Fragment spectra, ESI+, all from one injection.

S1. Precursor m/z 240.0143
strong:
240.015 [precursor], 207.989 [C9H6NOS2+ (CH4O lost)], 179.994 [C8H6NS2+ (*CSc1nc2ccccc2s1)]
medium:
208.992, 198.004 [C8H8NOS2+ (C2H2O lost)]
weak:
180.997
Result: Likely methyl 2-(1,3-benzothiazol-2-ylsulfanyl)acetate, COC(=O)CSc1nc2ccccc2s1 (C10H9NO2S2, [M+H]+). Class: Benzothiazoles. Estimated probability 0.80. Observed at 14.3 min.
Possible structures for C10H9NO2S2 [M+H]+ (probability): methyl 2-(1,3-benzothiazol-2-ylsulfanyl)acetate, COC(=O)CSc1nc2ccccc2s1: 0.80 | none of these: 0.20

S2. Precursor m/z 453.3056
strong:
150.091, 145.086 [C7H13O3+], 73.065 [C4H9O+]
medium:
87.044 [C4H7O2+], 59.049 [C3H7O+]
weak:
453.310 [precursor], 316.119, 284.092, 242.081, 85.065
Result: Ion formula probably C22H45O9+. Another ion of the same compound would help confirm this. Estimated probability 0.73. Observed at 14.1 min.

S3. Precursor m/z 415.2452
strong:
243.099 [C8H20O6P+], 199.073 [C6H16O5P+], 143.010 [C2H8O5P+], 125.000 [C2H6O4P+], 101.096 [C6H13O+], 98.984 [H4O4P+]
medium:
217.105, 83.085 [C6H11+], 57.070 [C4H9+], 55.054 [C4H7+]
Result: Ion C18H40O8P+, likely [M+H]+ of C18H39O8P; structure open. Class: Organic phosphoric acids and derivatives. Estimated probability 0.99. Observed at 14.9 min.
Possible structures for C18H39O8P [M+H]+ (probability): bis(2-butoxyethyl) 2-(3-hydroxybutoxy)ethyl phosphate, CCCCOCCOP(=O)(OCCOCCCC)OCCOCCC(C)O: 0.30 | bis(2-butoxyethyl) 2-(2-hydroxybutoxy)ethyl phosphate, CCCCOCCOP(=O)(OCCOCCCC)OCCOCC(O)CC (in silico): 0.06 | bis(2-butoxyethyl) 2-(4-hydroxybutoxy)ethyl phosphate, CCCCOCCOP(=O)(OCCOCCCC)OCCOCCCCO: 0.05 | bis(2-butoxyethyl) 2-(1-hydroxybutoxy)ethyl phosphate, CCCCOCCOP(=O)(OCCOCCCC)OCCOC(O)CCC: 0.05 | none of these: 0.54

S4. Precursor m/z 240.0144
strong:
240.015 [precursor], 207.988 [C9H6NOS2+ (CH4O lost)], 179.993 [C8H6NS2+ (*CSc1nc2ccccc2s1)]
medium:
208.991, 198.004 [C8H8NOS2+ (C2H2O lost)]
weak:
180.997
Result: Likely methyl 2-(1,3-benzothiazol-2-ylsulfanyl)acetate, COC(=O)CSc1nc2ccccc2s1 (C10H9NO2S2, [M+H]+). Class: Benzothiazoles. Estimated probability 0.80. Observed at 14.3 min.
Possible structures for C10H9NO2S2 [M+H]+ (probability): methyl 2-(1,3-benzothiazol-2-ylsulfanyl)acetate, COC(=O)CSc1nc2ccccc2s1: 0.80 | none of these: 0.20

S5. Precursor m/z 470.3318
strong:
145.086 [C7H13O3+], 73.064 [C4H9O+]
medium:
87.044 [C4H7O2+], 59.049 [C3H7O+]
Result: Ion C22H48NO9+, likely [M+NH4]+ of C22H44O9; structure open. Estimated probability 0.90. Observed at 14.3 min.

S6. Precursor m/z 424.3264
strong:
157.122 [C9H17O2+], 115.075 [C6H11O2+], 99.080 [C6H11O+], 59.049 [C3H7O+], 57.033 [C3H5O+]
medium:
117.091 [C6H13O2+], 101.096 [C6H13O+], 97.064 [C6H9O+], 81.069 [C6H9+]
weak:
326.796
Result: Tentatively C=CCOCC(C)OCC(C)OCC(C)OCC(C)OCC(C)OCC(C)O (C21H42O7, [M+NH4]+). Class: Organooxygen compounds. Estimated probability 0.62. Observed at 15.2 min.
Possible structures for C21H42O7 [M+NH4]+ (probability): C=CCOCC(C)OCC(C)OCC(C)OCC(C)OCC(C)OCC(C)O: 0.62 | C=CCOC(C)COC(C)COC(C)COC(C)COC(C)COC(C)CO (in silico): 0.03 | none of these: 0.35

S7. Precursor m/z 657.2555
strong:
285.123 [C16H17N2O3+], 267.113 [C16H15N2O2+], 254.105 [C15H14N2O2+•]
medium:
399.118 [C20H19N2O7+], 339.097 [C18H15N2O5+], 284.115 [C16H16N2O3+•], 268.116, 255.110, 241.133 [C15H17N2O+], 212.107 [C14H14NO+]
Result: Ion formula probably C35H37N4O9+. Class: Tetrapyrroles and derivatives. Estimated probability 0.69. Observed at 14.7 min.

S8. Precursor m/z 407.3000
strong:
157.122 [C9H17O2+], 115.075 [C6H11O2+], 99.080 [C6H11O+], 59.049 [C3H7O+], 57.033 [C3H5O+]
medium:
117.091 [C6H13O2+], 97.065 [C6H9O+], 81.070 [C6H9+], 75.044 [C3H7O2+], 69.070 [C5H9+]
Result: Tentatively C=CCOCC(C)OCC(C)OCC(C)OCC(C)OCC(C)OCC(C)O (C21H42O7, [M+H]+). Class: Organooxygen compounds. Estimated probability 0.55. Observed at 15.2 min.
Possible structures for C21H42O7 [M+H]+ (probability): C=CCOCC(C)OCC(C)OCC(C)OCC(C)OCC(C)OCC(C)O: 0.55 | none of these: 0.45

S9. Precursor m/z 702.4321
strong:
685.457, 684.452, 658.472, 640.456, 586.402 [C37H52N3O3+], 458.304, 416.256 [C25H36O5+•], 316.139, 315.134 [C17H19N2O4+]
medium:
328.205 [C24H26N+]
Result: Ion C38H60N3O9+, likely [M+H]+ of C38H59N3O9; structure open. This scan alone may not settle the call. Estimated probability 0.73. Observed at 13.8 min.

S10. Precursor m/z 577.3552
strong:
505.335 [C24H50NaO9+ (C3H4O2 lost)]
medium:
506.338, 505.275, 505.244
weak:
122.071
Result: Ion C27H54NaO11+, likely [M+Na]+ of C27H54O11; structure open. This scan alone may not settle the call. Estimated probability 0.81. Observed at 14.4 min.
Possible structures for C27H54O11 [M+Na]+ (probability): CC(O)COC(C)COC(C)COC(C)COC(C)COC(C)COC(C)COC(C)COCCC(=O)O: 0.23 | CCCCCCCCOCCOCCOCCOCCOCCOCCOCCOCCOCCC(=O)O: 0.22 | none of these: 0.55

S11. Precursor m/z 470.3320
strong:
145.086 [C7H13O3+], 73.065 [C4H9O+]
medium:
87.044 [C4H7O2+]
weak:
146.089, 85.065, 59.049
Result: Ion C22H48NO9+, likely [M+NH4]+ of C22H44O9; structure open. Estimated probability 0.90. Observed at 14.1 min.

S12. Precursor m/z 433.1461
strong:
433.145 [precursor]
medium:
333.095 [C15H18NaO7+]
weak:
390.248, 233.151 [C13H22NaO2+], 151.075 [C9H11O2+], 137.096 [C9H13O+], 133.101 [C10H13+], 121.101 [C9H13+], 95.085 [C7H11+], 93.069 [C7H9+]
Result: Ion C20H26NaO9+, likely [M+Na]+ of C20H26O9; structure open. This scan alone may not settle the call. Estimated probability 0.78. Observed at 15.1 min.

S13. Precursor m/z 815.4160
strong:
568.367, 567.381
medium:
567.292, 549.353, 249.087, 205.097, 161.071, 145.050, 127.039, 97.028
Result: By mass alone: 145.050 C6H9O4+, 127.039 C6H7O3+, 97.028 C5H5O2+. Formula: undetermined. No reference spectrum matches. Observed at 14.8 min.

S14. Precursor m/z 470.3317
strong:
145.086 [C7H13O3+], 73.065 [C4H9O+]
medium:
87.044 [C4H7O2+]
weak:
146.089, 85.064, 59.049
Result: Ion C22H48NO9+, likely [M+NH4]+ of C22H44O9; structure open. Estimated probability 0.90. Observed at 14.1 min.

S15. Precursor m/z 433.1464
strong:
433.146 [precursor]
medium:
333.094 [C15H18NaO7+]
weak:
390.246, 151.075 [C9H11O2+], 119.085 [C9H11+]
Result: Ion C20H26NaO9+, likely [M+Na]+ of C20H26O9; structure open. Estimated probability 0.83. Observed at 15.2 min.

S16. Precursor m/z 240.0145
strong:
240.015 [precursor], 207.989 [C9H6NOS2+ (CH4O lost)], 179.994 [C8H6NS2+ (*CSc1nc2ccccc2s1)]
medium:
198.004 [C8H8NOS2+ (C2H2O lost)]
weak:
208.992, 180.997
Result: Likely methyl 2-(1,3-benzothiazol-2-ylsulfanyl)acetate, COC(=O)CSc1nc2ccccc2s1 (C10H9NO2S2, [M+H]+). Class: Benzothiazoles. Estimated probability 0.80. Observed at 14.1 min.
Possible structures for C10H9NO2S2 [M+H]+ (probability): methyl 2-(1,3-benzothiazol-2-ylsulfanyl)acetate, COC(=O)CSc1nc2ccccc2s1: 0.80 | none of these: 0.20

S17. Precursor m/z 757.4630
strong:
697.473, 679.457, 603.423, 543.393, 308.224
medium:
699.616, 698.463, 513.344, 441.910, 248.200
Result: Ion formula probably C42H65N2O10+. This scan alone may not settle the call. Observed at 13.8 min.

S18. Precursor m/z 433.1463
strong:
433.146 [precursor]
medium:
333.093 [C15H18NaO7+]
weak:
390.248, 217.122 [C14H17O2+], 187.112 [C13H15O+], 149.096 [C10H13O+], 137.060 [C8H9O2+], 135.080 [C9H11O+], 133.101 [C10H13+], 95.085 [C7H11+]
Result: Ion C20H26NaO9+, likely [M+Na]+ of C20H26O9; structure open. Estimated probability 0.73. Observed at 15.3 min.

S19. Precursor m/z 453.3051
strong:
145.086 [C7H13O3+], 73.065 [C4H9O+]
medium:
87.044 [C4H7O2+], 59.049 [C3H7O+]
weak:
221.044, 85.065 [C5H9O+]
Result: Ion formula probably C22H45O9+. Another ion of the same compound would help confirm this. Estimated probability 0.84. Observed at 14.2 min.

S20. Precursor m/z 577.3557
strong:
577.356 [precursor], 505.334 [C24H50NaO9+ (C3H4O2 lost)]
medium:
506.338, 505.272, 122.071
weak:
505.242
Result: Ion C27H54NaO11+, likely [M+Na]+ of C27H54O11; structure open. This scan alone may not settle the call. Estimated probability 0.81. Observed at 14.5 min.
Possible structures for C27H54O11 [M+Na]+ (probability): CC(O)COC(C)COC(C)COC(C)COC(C)COC(C)COC(C)COC(C)COCCC(=O)O: 0.23 | CCCCCCCCOCCOCCOCCOCCOCCOCCOCCOCCOCCC(=O)O: 0.22 | none of these: 0.55

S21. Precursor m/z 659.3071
strong:
616.347, 615.344, 613.328, 587.304, 586.302 [C35H42N2O6+•], 555.286 [C34H39N2O5+], 499.249
medium:
599.311, 542.308, 511.272 [C33H37NO4+•]
Result: Ion C36H43N4O8+, likely [M+H]+ of C36H42N4O8; structure open. This scan alone may not settle the call. Estimated probability 0.75. Observed at 13.2 min.

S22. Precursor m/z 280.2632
strong:
280.263 [precursor]
medium:
262.253 [C18H32N+ (H2O lost)], 250.253 [C17H32N+ (CH2O lost)], 95.085 [C7H11+], 81.070 [C6H9+]
weak:
121.101 [C9H13+], 109.101 [C8H13+], 97.101 [C7H13+], 83.085 [C6H11+], 67.054 [C5H7+]
Result: Tentatively the lipid SPB 18:2;O2 (C18H35NO2, [M+H-H2O]+). Estimated probability 0.65. Observed at 14.7 min.

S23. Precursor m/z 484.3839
strong:
132.102, 104.107, 89.059 [C4H9O2+]
medium:
300.867, 283.178, 182.831, 177.113 [C8H17O4+], 133.086 [C6H13O3+], 107.117, 54.024
Result: The ion is C24H54NO8+. This scan alone may not settle the call. Estimated probability 0.95. Observed at 14.3 min.

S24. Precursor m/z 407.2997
strong:
157.122 [C9H17O2+], 115.075 [C6H11O2+], 99.080 [C6H11O+], 59.049 [C3H7O+], 57.033 [C3H5O+]
medium:
117.090 [C6H13O2+], 116.079, 97.064 [C6H9O+], 81.070 [C6H9+]
weak:
75.044 [C3H7O2+]
Result: Tentatively C=CCOCC(C)OCC(C)OCC(C)OCC(C)OCC(C)OCC(C)O (C21H42O7, [M+H]+). Class: Organooxygen compounds. Estimated probability 0.55. Observed at 15.2 min.
Possible structures for C21H42O7 [M+H]+ (probability): C=CCOCC(C)OCC(C)OCC(C)OCC(C)OCC(C)OCC(C)O: 0.55 | none of these: 0.45

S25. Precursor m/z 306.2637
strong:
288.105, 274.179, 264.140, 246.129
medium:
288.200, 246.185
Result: Ion formula probably C16H36NO4+. This scan alone may not settle the call. Observed at 14.9 min.

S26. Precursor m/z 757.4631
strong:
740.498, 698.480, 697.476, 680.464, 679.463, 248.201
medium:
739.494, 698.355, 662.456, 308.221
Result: Ion formula probably C42H65N2O10+. This scan alone may not settle the call. Observed at 13.8 min.

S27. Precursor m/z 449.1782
strong:
449.178 [precursor], 333.094 [C15H18NaO7+], 305.099 [C14H18NaO6+], 149.023 [C8H5O3+]
medium:
217.086 [C13H13O3+], 207.065 [C11H11O4+], 167.068 [C7H12NaO3+], 157.049 [C7H9O4+], 99.008 [C4H3O3+], 69.070 [C5H9+]
Result: Ion C21H30NaO9+, likely [M+Na]+ of C21H30O9; structure open. Class: Benzene and substituted derivatives. This scan alone may not settle the call. Estimated probability 0.80. Observed at 15.0 min.

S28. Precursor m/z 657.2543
strong:
285.123 [C16H17N2O3+], 267.112 [C16H15N2O2+], 254.105 [C15H14N2O2+•]
medium:
325.082 [C17H13N2O5+], 284.115 [C16H16N2O3+•], 268.116, 255.111, 241.133 [C15H17N2O+], 239.117 [C15H15N2O+], 212.107 [C14H14NO+]
Result: Ion formula probably C35H37N4O9+. Class: Tetrapyrroles and derivatives. Estimated probability 0.69. Observed at 15.1 min.

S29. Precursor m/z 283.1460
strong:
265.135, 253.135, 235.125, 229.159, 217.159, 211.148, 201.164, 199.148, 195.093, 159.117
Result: Mass differences fit H2O to 265.135, CH2O to 253.135. By mass alone: 159.117 C12H15+. Ranked ion formulas (unconfirmed): C16H24ClO2+ 0.42. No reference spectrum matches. Observed at 13.7 min.

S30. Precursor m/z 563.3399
strong:
505.335 [C24H50NaO9+ (C2H2O2 lost)]
medium:
506.339, 505.276, 447.296 [C23H43O8+], 429.245 [C20H38NaO8+], 389.252 [C18H38NaO7+], 371.205 [C17H32NaO7+], 331.214, 273.169 [C14H25O5+]
weak:
122.072
Result: Ion C26H52NaO11+, likely [M+Na]+ of C26H52O11; structure open. Estimated probability 0.80. Observed at 13.4 min.
Possible structures for C26H52O11 [M+Na]+ (probability): CC(O)COC(C)COC(C)COC(C)COC(C)COC(C)COC(C)COC(C)COCC(=O)O (in silico): 0.09 | CC(CO)OCC(C)OCC(C)OCC(C)OCC(C)OCC(C)OCC(C)OCC(C)OCC(=O)O (in silico): 0.06 | none of these: 0.85

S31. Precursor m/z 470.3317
strong:
145.086 [C7H13O3+], 73.065 [C4H9O+]
medium:
131.070 [C6H11O3+], 87.044 [C4H7O2+], 59.049 [C3H7O+]
weak:
470.331 [precursor], 358.738, 241.931, 117.091 [C6H13O2+], 117.055
Result: Ion C22H48NO9+, likely [M+NH4]+ of C22H44O9; structure open. Estimated probability 0.89. Observed at 14.0 min.

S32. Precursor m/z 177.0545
strong:
149.023 [C8H5O3+ (C2H4 lost)]
medium:
159.117, 159.080, 149.096, 135.080, 131.085
weak:
121.101, 121.065, 117.069, 107.085
Result: Tentatively Monoethyl phthalate, CCOC(=O)c1ccccc1C(=O)O (C10H10O4, [M+H-H2O]+). Estimated probability 0.65. Observed at 14.0 min.
Possible structures for C10H10O4 [M+H-H2O]+ (probability): Monoethyl phthalate, CCOC(=O)c1ccccc1C(=O)O: 0.65 | none of these: 0.35

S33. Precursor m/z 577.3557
strong:
505.334 [C24H50NaO9+ (C3H4O2 lost)]
medium:
506.338, 505.276, 505.242, 122.071
weak:
506.279
Result: Ion C27H54NaO11+, likely [M+Na]+ of C27H54O11; structure open. This scan alone may not settle the call. Estimated probability 0.81. Observed at 14.5 min.
Possible structures for C27H54O11 [M+Na]+ (probability): CC(O)COC(C)COC(C)COC(C)COC(C)COC(C)COC(C)COC(C)COCCC(=O)O: 0.23 | CCCCCCCCOCCOCCOCCOCCOCCOCCOCCOCCOCCC(=O)O: 0.22 | none of these: 0.55

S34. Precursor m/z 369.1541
strong:
351.200, 279.124, 255.102 [C16H15O3+], 253.106, 207.065 [C11H11O4+], 193.050 [C10H9O4+], 163.039 [C9H7O3+], 149.024 [C8H5O3+], 117.055 [C5H9O3+]
Result: Ion C18H25O8+, likely [M+H]+ of C18H24O8; structure open. Class: Benzene and substituted derivatives. Estimated probability 0.89. Observed at 13.3 min.

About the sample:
Source given for the study: environmental samples
Acquired on: Q Exactive
Preparation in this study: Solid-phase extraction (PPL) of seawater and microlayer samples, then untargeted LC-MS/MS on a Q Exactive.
Setting: seaspray mesocosm
Material: total organic matter
Extract: solid-phase extraction (PPL)
Study: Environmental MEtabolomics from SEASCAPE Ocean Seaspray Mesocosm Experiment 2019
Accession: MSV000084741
